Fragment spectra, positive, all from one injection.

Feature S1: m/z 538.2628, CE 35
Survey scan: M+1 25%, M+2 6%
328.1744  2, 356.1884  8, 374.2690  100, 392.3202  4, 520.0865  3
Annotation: Not annotated. RT 3915 s.

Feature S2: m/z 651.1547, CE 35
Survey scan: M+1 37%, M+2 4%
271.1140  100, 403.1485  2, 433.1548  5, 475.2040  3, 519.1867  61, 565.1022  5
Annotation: Composition C29H31O17+; not identified further. A better scan would help confirm this. RT 3983 s.

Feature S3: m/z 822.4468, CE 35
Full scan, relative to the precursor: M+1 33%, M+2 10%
445.4081  15, 463.3212  49, 607.3524  100 [C26H55O15+], 664.1917  6, 733.2969  7, 737.1844  8, 751.3755  6 [C35H59O17+], 760.4283  9, 769.1483  7, 786.8715  18
Annotation: Best ion formula, uncertain: C39H68NO17+. RT 3992 s.

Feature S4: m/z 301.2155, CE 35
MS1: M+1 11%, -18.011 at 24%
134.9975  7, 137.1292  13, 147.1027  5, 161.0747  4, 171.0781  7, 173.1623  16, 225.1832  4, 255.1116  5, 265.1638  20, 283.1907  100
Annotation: Best ion formula, uncertain: C20H29O2+. A better scan would help confirm this. Some main peaks are unassigned, so the spectrum may be mixed. RT 3996 s.

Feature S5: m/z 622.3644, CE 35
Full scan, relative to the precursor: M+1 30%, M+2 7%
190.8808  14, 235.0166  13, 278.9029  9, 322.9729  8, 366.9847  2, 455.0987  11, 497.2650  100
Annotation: Candidate ion formulas, none certain: C30H58NO8P2+ (score 0.15, explains 58%). RT 4078 s.

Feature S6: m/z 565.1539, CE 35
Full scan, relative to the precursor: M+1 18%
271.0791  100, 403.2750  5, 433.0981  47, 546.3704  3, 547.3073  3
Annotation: Candidate ion formulas, none certain: C24H30NaO14+ (score 0.33, explains 65%). RT 4104 s.

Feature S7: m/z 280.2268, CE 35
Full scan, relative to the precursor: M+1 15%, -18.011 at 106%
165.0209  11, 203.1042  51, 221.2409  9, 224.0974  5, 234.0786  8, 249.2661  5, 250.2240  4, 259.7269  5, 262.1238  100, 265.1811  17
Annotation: Best ion formula, uncertain: C17H30NO2+. Some main peaks are unassigned, so the spectrum may be mixed. RT 4154 s.

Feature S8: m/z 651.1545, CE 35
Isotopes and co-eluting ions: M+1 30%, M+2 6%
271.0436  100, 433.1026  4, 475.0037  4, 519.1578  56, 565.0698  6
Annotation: Composition C29H31O17+; not identified further. A better scan would help confirm this. RT 4164 s.

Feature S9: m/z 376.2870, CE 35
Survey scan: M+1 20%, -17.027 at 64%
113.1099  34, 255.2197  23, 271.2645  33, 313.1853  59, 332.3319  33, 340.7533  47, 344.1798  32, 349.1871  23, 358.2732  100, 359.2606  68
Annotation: Neutral losses: NH3 to 359.2606. RT 4179 s.

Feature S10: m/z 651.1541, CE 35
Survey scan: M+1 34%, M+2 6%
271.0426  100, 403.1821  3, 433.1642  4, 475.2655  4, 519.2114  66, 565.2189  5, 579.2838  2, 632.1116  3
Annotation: Composition C29H31O17+; not identified further. A better scan would help confirm this. RT 4185 s.

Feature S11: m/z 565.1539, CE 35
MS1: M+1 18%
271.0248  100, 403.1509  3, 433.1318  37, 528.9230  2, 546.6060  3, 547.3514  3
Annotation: Candidate ion formulas, none certain: C20H30N4O13P+ (score 0.16, explains 72%). RT 4194 s.

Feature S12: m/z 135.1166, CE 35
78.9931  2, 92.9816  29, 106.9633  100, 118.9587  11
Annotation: Composition C10H15+; not identified further. A better scan would help confirm this. Some main peaks are unassigned, so the spectrum may be mixed. RT 4252 s.

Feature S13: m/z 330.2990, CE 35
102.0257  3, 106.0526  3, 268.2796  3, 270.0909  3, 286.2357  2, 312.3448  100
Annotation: Best ion formula, uncertain: C19H40NO3+. A better scan would help confirm this. Some main peaks are unassigned, so the spectrum may be mixed. RT 4263 s.

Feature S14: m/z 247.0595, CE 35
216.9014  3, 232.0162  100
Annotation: Composition C13H11O5+; not identified further. A better scan would help confirm this. Some main peaks are unassigned, so the spectrum may be mixed. RT 4275 s.

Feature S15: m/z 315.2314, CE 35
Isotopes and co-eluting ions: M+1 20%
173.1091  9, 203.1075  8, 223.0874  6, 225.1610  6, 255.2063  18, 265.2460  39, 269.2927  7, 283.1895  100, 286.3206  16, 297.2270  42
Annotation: Composition C21H31O2+; not identified further. A better scan would help confirm this. Some main peaks are unassigned, so the spectrum may be mixed. RT 4276 s.

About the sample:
Listed for the study as a whole: Petroselinum crispum, blank sample
Acquired on: LTQ-FT (Thermo Fisher Scientific)
Sample metadata: tissue: shoot; organism: Petroselinum crispum; cultivar: Paramount; treatment: greenhouse grown, 34S labeled
Study: LC-MS analysis of parsley
